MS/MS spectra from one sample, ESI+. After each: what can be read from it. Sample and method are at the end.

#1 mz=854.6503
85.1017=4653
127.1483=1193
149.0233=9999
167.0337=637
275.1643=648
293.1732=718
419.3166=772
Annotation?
Ion formula probably C52H88NO8+. This ion alone may not settle the call. Retention 397 s.

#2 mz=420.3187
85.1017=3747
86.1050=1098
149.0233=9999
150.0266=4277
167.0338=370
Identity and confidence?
Ion formula probably C26H43O4+. What was isolated is the M+1 isotope of that ion. Retention 397 s.

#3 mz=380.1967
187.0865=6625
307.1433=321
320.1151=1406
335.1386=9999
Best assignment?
Neutral losses: C2H7N to 335.1386. Peaks explained: 335.1386 C20H19N2O3+, 187.0865 C11H11N2O+. Likely formula C22H25N3O3 ([M+H]+, ion C22H26N3O3+). Retention 405 s.

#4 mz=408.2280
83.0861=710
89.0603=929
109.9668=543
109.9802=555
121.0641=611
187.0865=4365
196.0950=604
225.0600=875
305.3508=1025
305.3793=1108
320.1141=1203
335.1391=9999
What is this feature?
Fragments with one fitting formula: 89.0603 C4H9O2+, 83.0861 C6H11+. Retention 407 s.

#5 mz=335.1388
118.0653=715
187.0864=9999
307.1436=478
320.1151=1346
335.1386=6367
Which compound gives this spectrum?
Main product ions: 307.1436 C19H19N2O2+, 187.0864 C11H11N2O+, 118.0653 C8H8N+. Likely formula C20H18N2O3 ([M+H]+, ion C20H19N2O3+). Retention 407 s.
Candidates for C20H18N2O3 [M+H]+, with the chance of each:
0.08 COc1ccc(C=c2[nH]c(=O)c(=Cc3ccccc3)n(C)c2=O)cc1
0.08 COc1ccc(C=c2c(O)nc(=Cc3ccccc3)c(=O)n2C)cc1
0.08 COc1ccc(C=c2[nH]c(=O)c(=Cc3ccccc3)nc2OC)cc1
0.76 other

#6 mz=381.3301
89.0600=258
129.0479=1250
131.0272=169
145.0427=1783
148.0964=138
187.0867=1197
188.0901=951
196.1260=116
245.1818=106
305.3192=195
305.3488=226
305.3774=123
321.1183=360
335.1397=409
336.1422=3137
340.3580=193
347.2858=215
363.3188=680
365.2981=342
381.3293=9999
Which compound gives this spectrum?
Neutral losses: H2O to 363.3188. Fragments with one fitting formula: 89.0600 C4H9O2+. Retention 413 s.

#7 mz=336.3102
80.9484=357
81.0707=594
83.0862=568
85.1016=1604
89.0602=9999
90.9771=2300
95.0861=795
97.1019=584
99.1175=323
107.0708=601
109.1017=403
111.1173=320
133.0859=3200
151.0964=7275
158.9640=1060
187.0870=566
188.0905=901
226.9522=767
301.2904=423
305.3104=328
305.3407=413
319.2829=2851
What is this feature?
Neutral losses: NH3 to 319.2829. Main product ions: 151.0964 C6H15O4+, 85.1016 C6H13+. [M+NH4]+ of C18H38O4; probably Triethylene Glycol Monododecyl Ether, CCCCCCCCCCCCOCCOCCOCCO or a near isomer. Retention 420 s.
Candidates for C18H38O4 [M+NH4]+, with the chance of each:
0.70 Triethylene Glycol Monododecyl Ether, CCCCCCCCCCCCOCCOCCOCCO
0.30 other

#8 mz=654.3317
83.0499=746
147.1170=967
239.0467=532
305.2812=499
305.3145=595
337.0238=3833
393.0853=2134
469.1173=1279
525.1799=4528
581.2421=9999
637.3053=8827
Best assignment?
Neutral losses: NH3 to 637.3053. Assigned ions: 637.3053 C33H51O8P2+, 581.2421 C29H43O8P2+, 525.1799 C25H35O8P2+, 337.0238 C11H15O8P2+. Tentatively CC(C)(C)c1ccc(OP2(=O)OCC3(CO2)COP(=O)(Oc2ccc(C(C)(C)C)cc2C(C)(C)C)OC3)c(C(C)(C)C)c1 (C33H50O8P2, [M+NH4]+). Retention 426 s.
Candidates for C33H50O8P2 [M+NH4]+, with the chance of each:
0.66 CC(C)(C)c1ccc(OP2(=O)OCC3(CO2)COP(=O)(Oc2ccc(C(C)(C)C)cc2C(C)(C)C)OC3)c(C(C)(C)C)c1
0.34 other

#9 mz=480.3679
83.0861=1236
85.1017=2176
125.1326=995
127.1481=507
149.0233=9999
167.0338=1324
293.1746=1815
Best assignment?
Peaks explained: 293.1746 C17H25O4+, 149.0233 C8H5O3+, 85.1017 C6H13+. Likely formula C28H46O5 ([M+NH4]+, ion C28H50NO5+). Retention 436 s.

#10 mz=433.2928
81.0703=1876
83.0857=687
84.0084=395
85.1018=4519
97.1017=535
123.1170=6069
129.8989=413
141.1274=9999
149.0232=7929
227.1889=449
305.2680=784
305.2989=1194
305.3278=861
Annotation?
Fragments with one fitting formula: 123.1170 C9H15+, 97.1017 C7H13+, 85.1018 C6H13+, 83.0857 C6H11+, 81.0703 C6H9+. Retention 437 s.

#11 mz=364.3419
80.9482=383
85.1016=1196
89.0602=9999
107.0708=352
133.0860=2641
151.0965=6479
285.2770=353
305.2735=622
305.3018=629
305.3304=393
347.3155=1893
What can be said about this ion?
Neutral losses: NH3 to 347.3155. Fragment formulas: 347.3155 C20H43O4+, 151.0965 C6H15O4+, 85.1016 C6H13+. [M+NH4]+ of C20H42O4; a weak lead is 2-[2-(2-tetradecoxyethoxy)ethoxy]ethanol, CCCCCCCCCCCCCCOCCOCCOCCO or something close to it. Retention 440 s.
Candidates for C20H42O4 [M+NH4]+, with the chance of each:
0.61 2-[2-(2-tetradecoxyethoxy)ethoxy]ethanol, CCCCCCCCCCCCCCOCCOCCOCCO
0.39 other

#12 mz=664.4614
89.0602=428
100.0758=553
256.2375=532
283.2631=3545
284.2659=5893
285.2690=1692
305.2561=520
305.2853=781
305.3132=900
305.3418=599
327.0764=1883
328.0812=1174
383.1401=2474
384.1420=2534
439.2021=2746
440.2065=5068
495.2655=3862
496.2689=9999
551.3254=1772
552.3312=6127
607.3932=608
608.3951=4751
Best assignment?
Neutral losses: C4H8 to 608.3951. Ion formula probably C42H64O4P+. What was isolated is the M+1 isotope of that ion. Retention 442 s.

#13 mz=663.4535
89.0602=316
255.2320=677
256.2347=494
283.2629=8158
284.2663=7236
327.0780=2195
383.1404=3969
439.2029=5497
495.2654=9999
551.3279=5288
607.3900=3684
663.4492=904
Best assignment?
Neutral losses: C4H8 to 607.3900. Assigned ions: 495.2654 C30H40O4P+, 439.2029 C26H32O4P+. [M+H]+ of C42H63O4P; a weak lead is Tris(2,4-di-tert-butylphenyl)phosphate, CC(C)(C)c1ccc(OP(=O)(Oc2ccc(C(C)(C)C)cc2C(C)(C)C)Oc2ccc(C(C)(C)C)cc2C(C)(C)C)c(C(C)(C)C)c1 or something close to it. Retention 442 s.
Candidates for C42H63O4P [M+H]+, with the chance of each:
0.20 Tris(2,4-di-tert-butylphenyl)phosphate, CC(C)(C)c1ccc(OP(=O)(Oc2ccc(C(C)(C)C)cc2C(C)(C)C)Oc2ccc(C(C)(C)C)cc2C(C)(C)C)c(C(C)(C)C)c1
0.04 tris(3,5-ditert-butylphenyl) phosphate, CC(C)(C)c1cc(OP(=O)(Oc2cc(C(C)(C)C)cc(C(C)(C)C)c2)Oc2cc(C(C)(C)C)cc(C(C)(C)C)c2)cc(C(C)(C)C)c1
0.76 other

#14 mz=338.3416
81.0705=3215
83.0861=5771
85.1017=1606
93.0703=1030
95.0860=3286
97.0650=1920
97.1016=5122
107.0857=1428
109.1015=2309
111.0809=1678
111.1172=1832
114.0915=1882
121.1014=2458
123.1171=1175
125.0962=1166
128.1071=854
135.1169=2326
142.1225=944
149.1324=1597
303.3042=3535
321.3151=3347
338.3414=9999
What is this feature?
Neutral losses: NH3 to 321.3151, H2O + NH3 to 303.3042. Fragment formulas: 303.3042 C22H39+, 97.1016 C7H13+, 83.0861 C6H11+. Likely formula C22H43NO ([M+H]+, ion C22H44NO+). Retention 481 s.

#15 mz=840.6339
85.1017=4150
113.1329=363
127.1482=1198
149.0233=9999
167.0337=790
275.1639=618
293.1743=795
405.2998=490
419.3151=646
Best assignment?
Fragments with one fitting formula: 127.1482 C9H19+, 85.1017 C6H13+. Retention 484 s.

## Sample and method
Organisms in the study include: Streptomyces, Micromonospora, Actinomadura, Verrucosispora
Instrument: Q Exactive
Preparation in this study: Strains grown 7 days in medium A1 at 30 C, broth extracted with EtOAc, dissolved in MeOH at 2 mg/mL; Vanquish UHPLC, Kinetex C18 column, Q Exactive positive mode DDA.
Method: Q Exactive, C18, positive mode
Extract: ethyl acetate
Time: 7 days
Strain: PTE-019
Medium: medium A1
Material: bacterial culture crude extract
Study: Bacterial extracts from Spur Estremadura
